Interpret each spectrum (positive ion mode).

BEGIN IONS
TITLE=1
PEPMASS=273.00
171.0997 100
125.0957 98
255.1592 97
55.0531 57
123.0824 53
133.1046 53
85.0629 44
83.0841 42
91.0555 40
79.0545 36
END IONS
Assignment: Reads as inorganic or metal-containing ion. A better scan would help confirm this. It comes off at 8.5 min.

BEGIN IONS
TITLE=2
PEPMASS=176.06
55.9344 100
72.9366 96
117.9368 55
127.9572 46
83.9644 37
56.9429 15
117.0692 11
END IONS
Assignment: Reads as inorganic or metal-containing ion. It comes off at 8.5 min.

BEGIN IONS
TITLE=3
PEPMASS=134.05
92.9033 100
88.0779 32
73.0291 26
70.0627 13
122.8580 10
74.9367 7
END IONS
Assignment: Reads as inorganic or metal-containing ion. A better scan would help confirm this. It comes off at 8.5 min.

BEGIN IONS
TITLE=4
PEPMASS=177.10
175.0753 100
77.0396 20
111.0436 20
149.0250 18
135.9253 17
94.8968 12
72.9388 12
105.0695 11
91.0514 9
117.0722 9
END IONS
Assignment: Reads as inorganic or metal-containing ion. A better scan would help confirm this. It comes off at 8.5 min.

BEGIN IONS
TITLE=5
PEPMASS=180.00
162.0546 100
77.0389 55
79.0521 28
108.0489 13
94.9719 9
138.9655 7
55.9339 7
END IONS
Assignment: Reads as inorganic or metal-containing ion. A better scan would help confirm this. It comes off at 8.5 min.

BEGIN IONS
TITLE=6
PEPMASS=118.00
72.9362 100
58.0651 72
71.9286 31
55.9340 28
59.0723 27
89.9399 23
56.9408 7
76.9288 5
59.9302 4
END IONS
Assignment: Reads as inorganic or metal-containing ion. It comes off at 8.5 min.

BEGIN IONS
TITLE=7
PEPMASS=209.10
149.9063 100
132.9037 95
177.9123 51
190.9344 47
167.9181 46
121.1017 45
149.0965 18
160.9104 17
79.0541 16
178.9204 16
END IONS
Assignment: Reads as inorganic or metal-containing ion. It comes off at 8.5 min.

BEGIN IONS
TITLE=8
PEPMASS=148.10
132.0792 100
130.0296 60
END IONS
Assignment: Reads as inorganic or metal-containing ion. A better scan would help confirm this. It comes off at 8.6 min.

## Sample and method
Sample origin: Mus musculus
Instrument: ABI Sciex 5600 TripleTOF
Material: serum
Genotype: Ahr heterozygous (Ahr+/-)
Treatment: none (chow diet)
Sample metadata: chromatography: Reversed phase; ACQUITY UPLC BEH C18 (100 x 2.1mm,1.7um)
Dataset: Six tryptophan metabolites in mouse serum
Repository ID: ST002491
